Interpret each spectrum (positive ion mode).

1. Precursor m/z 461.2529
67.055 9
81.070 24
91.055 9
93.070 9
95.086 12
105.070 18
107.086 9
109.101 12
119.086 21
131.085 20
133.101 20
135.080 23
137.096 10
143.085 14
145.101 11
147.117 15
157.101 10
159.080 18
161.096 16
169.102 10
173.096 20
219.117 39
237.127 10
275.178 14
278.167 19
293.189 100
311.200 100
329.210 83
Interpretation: Composition C26H37O7+; not identified further. Estimated probability 0.91. CE 27.5.
Peaks:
  278.167 C20H22O+•
  237.127 C17H17O+
  219.117 C17H15+
  173.096 C12H13O+
  169.102 C13H13+
  161.096 C11H13O+
  159.080 C11H11O+
  157.101 C12H13+
  147.117 C11H15+
  145.101 C11H13+
  143.085 C11H11+
  137.096 C9H13O+
  135.080 C9H11O+
  133.101 C10H13+
  131.085 C10H11+
  119.086 C9H11+
  109.101 C8H13+
  107.086 C8H11+
  105.070 C8H9+
  95.086 C7H11+
  93.070 C7H9+
  91.055 C7H7+
  81.070 C6H9+
  67.055 C5H7+

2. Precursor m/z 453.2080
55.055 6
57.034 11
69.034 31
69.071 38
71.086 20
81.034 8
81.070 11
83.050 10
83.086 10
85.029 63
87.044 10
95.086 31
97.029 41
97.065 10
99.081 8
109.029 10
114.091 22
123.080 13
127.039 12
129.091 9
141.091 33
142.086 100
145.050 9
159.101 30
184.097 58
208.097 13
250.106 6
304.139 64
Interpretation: Tentative composition C18H33N2O11+. Estimated probability 0.57. CE 27.5.
Peaks:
  304.139 C13H22NO7+ loss of C5H11NO4
  208.097 C11H14NO3+
  184.097 C9H14NO3+
  159.101 C8H15O3+
  145.050 C6H9O4+
  142.086 C7H12NO2+
  141.091 C8H13O2+
  129.091 C7H13O2+
  127.039 C6H7O3+
  123.080 C8H11O+
  114.091 C6H12NO+
  109.029 C6H5O2+
  99.081 C6H11O+
  97.065 C6H9O+
  97.029 C5H5O2+
  95.086 C7H11+
  87.044 C4H7O2+
  85.029 C4H5O2+
  83.086 C6H11+
  83.050 C5H7O+
  81.070 C6H9+
  81.034 C5H5O+
  71.086 C5H11+
  69.071 C5H9+
  69.034 C4H5O+
  57.034 C3H5O+
  55.055 C4H7+

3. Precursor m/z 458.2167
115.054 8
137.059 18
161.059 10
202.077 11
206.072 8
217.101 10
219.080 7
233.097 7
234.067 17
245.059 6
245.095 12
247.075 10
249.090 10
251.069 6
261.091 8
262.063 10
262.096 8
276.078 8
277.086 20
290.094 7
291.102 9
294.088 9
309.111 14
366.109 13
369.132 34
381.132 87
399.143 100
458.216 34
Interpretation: Likely formula C25H32NO7 ([M]+, ion C25H32NO7+). Estimated probability 0.71. CE 27.5.
Possible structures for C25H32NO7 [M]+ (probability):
  COc1cc(C2Oc3c(OC)cc(C=CC(=O)OCC[N+](C)(C)C)cc3C2CO)ccc1O (in silico) 11%
  not listed 89%
Peaks:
  458.216 C25H32NO7+ (precursor)
  399.143 C22H23O7+ loss of C3H9N
  381.132 C22H21O6+ loss of C3H11NO
  369.132 C21H21O6+ loss of C4H11NO
  309.111 C19H17O4+ loss of C6H15NO3
  249.090 C17H13O2+
  247.075 C17H11O2+
  245.095 C18H13O+
  234.067 C16H10O2+•
  233.097 C17H13O+
  219.080 C16H11O+
  217.101 C17H13+
  202.077 C16H10+•
  161.059 C10H9O2+
  137.059 C8H9O2+
  115.054 C9H7+

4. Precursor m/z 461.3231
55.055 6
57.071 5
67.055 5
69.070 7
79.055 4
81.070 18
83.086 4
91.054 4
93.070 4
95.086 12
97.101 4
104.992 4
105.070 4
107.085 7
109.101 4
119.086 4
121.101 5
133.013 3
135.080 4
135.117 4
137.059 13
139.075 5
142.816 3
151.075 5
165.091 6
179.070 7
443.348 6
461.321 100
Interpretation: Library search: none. Formula: undetermined. Small ions: 135.117 C10H15+, 121.101 C9H13+, 119.086 C9H11+, 109.101 C8H13+, 107.085 C8H11+, 105.070 C8H9+, 97.101 C7H13+, 95.086 C7H11+, 93.070 C7H9+, 91.054 C7H7+, 83.086 C6H11+, 81.070 C6H9+, 79.055 C6H7+, 69.070 C5H9+, 67.055 C5H7+. CE 27.5.

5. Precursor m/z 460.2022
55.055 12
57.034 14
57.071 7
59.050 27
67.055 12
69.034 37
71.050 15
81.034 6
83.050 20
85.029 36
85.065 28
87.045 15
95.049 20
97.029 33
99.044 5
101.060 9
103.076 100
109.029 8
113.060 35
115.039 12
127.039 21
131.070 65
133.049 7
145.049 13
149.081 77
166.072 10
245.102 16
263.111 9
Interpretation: Likely formula C17H30O13 ([M+NH4]+, ion C17H34NO13+). Estimated probability 0.84. CE 27.5.
Possible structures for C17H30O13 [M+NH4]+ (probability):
  CC1OC(COC2OC(COC3OC(CO)C(O)C(O)C3O)C(O)C2O)C(O)C1O 29%
  CC1OCC(O)C(OC2OC(CO)C(O)C(O)C2O)C1OC1OCC(O)C(O)C1O 6%
  not listed 65%
Peaks:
  245.102 C11H17O6+
  166.072 C5H12NO5+
  149.081 C6H13O4+
  145.049 C6H9O4+
  133.049 C5H9O4+
  131.070 C6H11O3+
  127.039 C6H7O3+
  115.039 C5H7O3+
  113.060 C6H9O2+
  109.029 C6H5O2+
  103.076 C5H11O2+
  101.060 C5H9O2+
  99.044 C5H7O2+
  97.029 C5H5O2+
  95.049 C6H7O+
  87.045 C4H7O2+
  85.065 C5H9O+
  85.029 C4H5O2+
  83.050 C5H7O+
  81.034 C5H5O+
  71.050 C4H7O+
  69.034 C4H5O+
  67.055 C5H7+
  59.050 C3H7O+
  57.071 C4H9+
  57.034 C3H5O+
  55.055 C4H7+

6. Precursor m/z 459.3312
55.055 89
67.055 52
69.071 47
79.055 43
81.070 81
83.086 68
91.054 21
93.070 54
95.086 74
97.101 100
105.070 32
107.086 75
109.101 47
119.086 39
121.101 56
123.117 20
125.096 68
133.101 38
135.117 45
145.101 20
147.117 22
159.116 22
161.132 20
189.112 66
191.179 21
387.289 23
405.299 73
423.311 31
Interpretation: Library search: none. Formula: undetermined. Losses from the precursor: 2 H2O to 423.311, 3 H2O to 405.299. Small ions: 161.132 C12H17+, 159.116 C12H15+, 147.117 C11H15+, 145.101 C11H13+, 135.117 C10H15+, 133.101 C10H13+, 125.096 C8H13O+, 123.117 C9H15+, 121.101 C9H13+, 119.086 C9H11+, 109.101 C8H13+, 107.086 C8H11+, 105.070 C8H9+, 97.101 C7H13+, 95.086 C7H11+, 93.070 C7H9+, 91.054 C7H7+, 83.086 C6H11+, 81.070 C6H9+, 79.055 C6H7+. CE 27.5.

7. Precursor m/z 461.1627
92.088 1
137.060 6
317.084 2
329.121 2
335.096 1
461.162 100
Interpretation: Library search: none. Candidate ion formulas, none certain: C18H30NaO12+ (87% of fragment height). Top candidate: [M+Na]+ of C18H30O12. Under C18H30NaO12+: peaks explained: 335.096 C11H20NaO10+, 329.121 C13H22NaO8+, 317.084 C11H18NaO9+, 137.060 C8H9O2+. Losses from the precursor: C5H8O4 to 329.121. CE 27.5.

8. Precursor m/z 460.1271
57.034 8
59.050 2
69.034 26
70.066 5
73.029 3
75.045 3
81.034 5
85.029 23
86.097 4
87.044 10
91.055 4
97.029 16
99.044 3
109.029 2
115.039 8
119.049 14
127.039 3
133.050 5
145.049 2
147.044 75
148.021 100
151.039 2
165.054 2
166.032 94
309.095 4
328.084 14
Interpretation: Tentative composition C19H26NO10S+. Estimated probability 0.51. CE 27.5.
Peaks:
  166.032 C8H8NOS+
  148.021 C8H6NS+
  147.044 C9H7O2+
  133.050 C5H9O4+
  119.049 C8H7O+
  115.039 C5H7O3+
  97.029 C5H5O2+
  91.055 C7H7+
  87.044 C4H7O2+
  85.029 C4H5O2+
  81.034 C5H5O+
  70.066 C4H8N+
  69.034 C4H5O+
  57.034 C3H5O+

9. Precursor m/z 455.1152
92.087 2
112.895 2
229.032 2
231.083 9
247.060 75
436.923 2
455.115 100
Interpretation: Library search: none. Candidate ion formulas, none certain: C23H18F3N4OS+ (76% of fragment height). CE 27.5.

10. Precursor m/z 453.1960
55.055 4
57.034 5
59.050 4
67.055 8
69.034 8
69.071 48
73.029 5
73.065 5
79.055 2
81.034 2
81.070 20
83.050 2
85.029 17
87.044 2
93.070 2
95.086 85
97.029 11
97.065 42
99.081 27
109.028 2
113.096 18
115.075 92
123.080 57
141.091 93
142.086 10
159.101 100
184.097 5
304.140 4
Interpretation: Tentatively CC(OC1OC(COC2OCC(O)(CO)C2O)C(O)C(O)C1O)C1CC(=O)OC1(C)C or a related isomer (C19H32O12, [M+H]+). Estimated probability 0.50. CE 27.5.
Possible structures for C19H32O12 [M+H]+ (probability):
  CC(OC1OC(COC2OCC(O)(CO)C2O)C(O)C(O)C1O)C1CC(=O)OC1(C)C 26%
  not listed 74%
Peaks:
  159.101 C8H15O3+
  141.091 C8H13O2+
  123.080 C8H11O+
  115.075 C6H11O2+
  113.096 C7H13O+
  99.081 C6H11O+
  97.065 C6H9O+
  97.029 C5H5O2+
  95.086 C7H11+
  85.029 C4H5O2+
  81.070 C6H9+
  73.065 C4H9O+
  73.029 C3H5O2+
  69.071 C5H9+
  69.034 C4H5O+
  67.055 C5H7+
  59.050 C3H7O+
  57.034 C3H5O+
  55.055 C4H7+

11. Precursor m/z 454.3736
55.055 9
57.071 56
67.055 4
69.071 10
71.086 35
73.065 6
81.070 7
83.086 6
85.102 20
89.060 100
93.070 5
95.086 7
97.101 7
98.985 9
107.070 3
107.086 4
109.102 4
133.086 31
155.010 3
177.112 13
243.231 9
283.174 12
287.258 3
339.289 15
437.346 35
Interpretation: Tentatively CCCCCCCCCCCOCCOCCOCCOCCOCCOCCO or a related isomer (C23H48O7, [M+NH4]+). Class: Organooxygen compounds. Estimated probability 0.64. CE 27.5.
Possible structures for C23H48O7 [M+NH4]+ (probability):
  CCCCCCCCCCCOCCOCCOCCOCCOCCOCCO 64%
  not listed 36%
Peaks:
  339.289 C21H39O3+ loss of C2H13NO4
  283.174 C12H27O7+ loss of C11H25N
  243.231 C15H31O2+
  177.112 C8H17O4+
  133.086 C6H13O3+
  109.102 C8H13+
  97.101 C7H13+
  95.086 C7H11+
  93.070 C7H9+
  89.060 C4H9O2+
  85.102 C6H13+
  83.086 C6H11+
  81.070 C6H9+
  73.065 C4H9O+
  71.086 C5H11+
  69.071 C5H9+
  67.055 C5H7+
  57.071 C4H9+
  55.055 C4H7+

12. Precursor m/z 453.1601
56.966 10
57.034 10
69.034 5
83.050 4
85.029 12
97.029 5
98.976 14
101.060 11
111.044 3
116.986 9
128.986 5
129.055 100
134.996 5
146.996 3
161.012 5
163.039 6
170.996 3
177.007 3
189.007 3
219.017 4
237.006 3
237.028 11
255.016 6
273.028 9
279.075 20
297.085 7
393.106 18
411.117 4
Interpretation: Likely formula C18H28O13 ([M+H]+, ion C18H29O13+). Estimated probability 0.84. CE 27.5.
Possible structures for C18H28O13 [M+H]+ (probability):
  CC1=C(OC2OC(CO)C(OC3OC(CO)C(O)C(O)C3O)C(O)C2O)C(=O)C(C)O1 31%
  not listed 69%
Peaks:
  163.039 C9H7O3+
  129.055 C6H9O3+
  101.060 C5H9O2+
  97.029 C5H5O2+
  85.029 C4H5O2+
  83.050 C5H7O+
  69.034 C4H5O+
  57.034 C3H5O+

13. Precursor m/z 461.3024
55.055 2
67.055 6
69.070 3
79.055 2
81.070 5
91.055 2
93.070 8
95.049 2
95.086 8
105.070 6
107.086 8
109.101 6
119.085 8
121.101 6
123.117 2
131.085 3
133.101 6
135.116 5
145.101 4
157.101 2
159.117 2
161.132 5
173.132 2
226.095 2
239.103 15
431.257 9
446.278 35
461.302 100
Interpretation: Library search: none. Formula: undetermined. Small ions: 173.132 C13H17+, 161.132 C12H17+, 159.117 C12H15+, 145.101 C11H13+, 133.101 C10H13+, 131.085 C10H11+, 123.117 C9H15+, 121.101 C9H13+, 119.085 C9H11+, 109.101 C8H13+, 107.086 C8H11+, 105.070 C8H9+, 95.086 C7H11+, 95.049 C6H7O+, 93.070 C7H9+, 91.055 C7H7+, 81.070 C6H9+, 79.055 C6H7+, 69.070 C5H9+, 67.055 C5H7+. CE 27.5.

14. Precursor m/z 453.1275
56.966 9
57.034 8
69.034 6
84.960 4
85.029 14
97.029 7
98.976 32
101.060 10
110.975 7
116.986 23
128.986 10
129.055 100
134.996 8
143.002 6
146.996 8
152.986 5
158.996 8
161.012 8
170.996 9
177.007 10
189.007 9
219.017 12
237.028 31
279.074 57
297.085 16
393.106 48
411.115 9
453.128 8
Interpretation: Likely calcium adduct ion: CaC16H29O12+. Estimated probability 0.52. CE 27.5.

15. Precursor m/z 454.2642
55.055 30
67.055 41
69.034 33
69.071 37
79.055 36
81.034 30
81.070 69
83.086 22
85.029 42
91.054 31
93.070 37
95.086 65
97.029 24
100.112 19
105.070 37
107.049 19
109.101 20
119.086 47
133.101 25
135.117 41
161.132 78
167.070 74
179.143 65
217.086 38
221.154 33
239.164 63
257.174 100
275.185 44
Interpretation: Tentative composition C20H40NO10+. Estimated probability 0.59. CE 27.5.
Peaks:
  275.185 C14H27O5+ loss of C6H13NO5
  257.174 C14H25O4+ loss of C6H15NO6
  239.164 C14H23O3+
  221.154 C14H21O2+
  217.086 C13H13O3+
  179.143 C12H19O+
  167.070 C9H11O3+
  161.132 C12H17+
  135.117 C10H15+
  133.101 C10H13+
  119.086 C9H11+
  109.101 C8H13+
  107.049 C7H7O+
  105.070 C8H9+
  97.029 C5H5O2+
  95.086 C7H11+
  93.070 C7H9+
  91.054 C7H7+
  85.029 C4H5O2+
  83.086 C6H11+
  81.070 C6H9+
  81.034 C5H5O+
  79.055 C6H7+
  69.071 C5H9+
  69.034 C4H5O+
  67.055 C5H7+
  55.055 C4H7+

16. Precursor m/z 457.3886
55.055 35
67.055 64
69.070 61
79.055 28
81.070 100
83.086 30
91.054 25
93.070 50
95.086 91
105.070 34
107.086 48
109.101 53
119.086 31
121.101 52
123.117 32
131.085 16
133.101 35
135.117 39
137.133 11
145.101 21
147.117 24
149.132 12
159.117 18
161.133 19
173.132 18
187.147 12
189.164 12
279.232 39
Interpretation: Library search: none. Formula: undetermined. Small ions: 173.132 C13H17+, 161.133 C12H17+, 159.117 C12H15+, 149.132 C11H17+, 147.117 C11H15+, 145.101 C11H13+, 137.133 C10H17+, 135.117 C10H15+, 133.101 C10H13+, 131.085 C10H11+, 123.117 C9H15+, 121.101 C9H13+, 119.086 C9H11+, 109.101 C8H13+, 107.086 C8H11+, 105.070 C8H9+, 95.086 C7H11+, 93.070 C7H9+, 91.054 C7H7+, 83.086 C6H11+, 81.070 C6H9+, 79.055 C6H7+, 69.070 C5H9+. CE 27.5.

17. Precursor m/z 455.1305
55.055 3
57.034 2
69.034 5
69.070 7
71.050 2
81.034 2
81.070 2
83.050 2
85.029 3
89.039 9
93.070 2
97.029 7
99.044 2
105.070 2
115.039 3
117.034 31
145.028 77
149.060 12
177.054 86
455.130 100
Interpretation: Tentative composition C22H24NaO9+. Estimated probability 0.55. CE 27.5.
Peaks:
  455.130 C22H24NaO9+ (precursor)
  177.054 C10H9O3+
  149.060 C9H9O2+
  145.028 C9H5O2+
  117.034 C8H5O+
  97.029 C5H5O2+
  89.039 C7H5+
  69.070 C5H9+
  69.034 C4H5O+

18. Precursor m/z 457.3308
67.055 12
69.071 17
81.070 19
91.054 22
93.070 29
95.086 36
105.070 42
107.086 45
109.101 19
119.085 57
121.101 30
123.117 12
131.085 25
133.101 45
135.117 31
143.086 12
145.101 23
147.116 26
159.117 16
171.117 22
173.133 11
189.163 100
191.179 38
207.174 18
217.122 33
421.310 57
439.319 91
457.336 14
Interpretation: Likely formula C29H44O4 ([M+H]+, ion C29H45O4+). Estimated probability 0.72. CE 27.5.
Possible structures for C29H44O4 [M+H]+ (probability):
  CC(C)=CCCC1=C2C(CC3(C)C2CC(O)C2C4(C)CCC(O)C(C)C4CCC23C)OC1=O 8%
  CC1(C)CC(O)C23CCC4(OC2=O)C(=CCC2C5(C)CCC(O)C(C)(C)C5CCC24C)C3C1 6%
  not listed 86%
Peaks:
  457.336 C29H45O4+ (precursor)
  421.310 C29H41O2+ loss of 2 H2O
  217.122 C14H17O2+
  207.174 C14H23O+
  191.179 C14H23+
  189.163 C14H21+
  173.133 C13H17+
  171.117 C13H15+
  159.117 C12H15+
  147.116 C11H15+
  145.101 C11H13+
  143.086 C11H11+
  135.117 C10H15+
  133.101 C10H13+
  131.085 C10H11+
  123.117 C9H15+
  121.101 C9H13+
  119.085 C9H11+
  109.101 C8H13+
  107.086 C8H11+
  105.070 C8H9+
  95.086 C7H11+
  93.070 C7H9+
  91.054 C7H7+
  81.070 C6H9+
  69.071 C5H9+
  67.055 C5H7+

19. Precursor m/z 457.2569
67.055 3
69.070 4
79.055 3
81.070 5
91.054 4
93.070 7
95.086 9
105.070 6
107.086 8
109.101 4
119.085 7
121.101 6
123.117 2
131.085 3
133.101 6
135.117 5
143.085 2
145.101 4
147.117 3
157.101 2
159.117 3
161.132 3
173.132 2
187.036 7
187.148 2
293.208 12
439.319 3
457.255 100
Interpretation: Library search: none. Formula: undetermined. Small ions: 173.132 C13H17+, 161.132 C12H17+, 159.117 C12H15+, 147.117 C11H15+, 145.101 C11H13+, 135.117 C10H15+, 133.101 C10H13+, 131.085 C10H11+, 123.117 C9H15+, 121.101 C9H13+, 119.085 C9H11+, 109.101 C8H13+, 107.086 C8H11+, 105.070 C8H9+, 95.086 C7H11+, 93.070 C7H9+, 91.054 C7H7+, 81.070 C6H9+, 79.055 C6H7+, 69.070 C5H9+. CE 27.5.

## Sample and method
Organism listed for the study: Crataegus pinnatifida
Acquired on: Q Exactive
Title: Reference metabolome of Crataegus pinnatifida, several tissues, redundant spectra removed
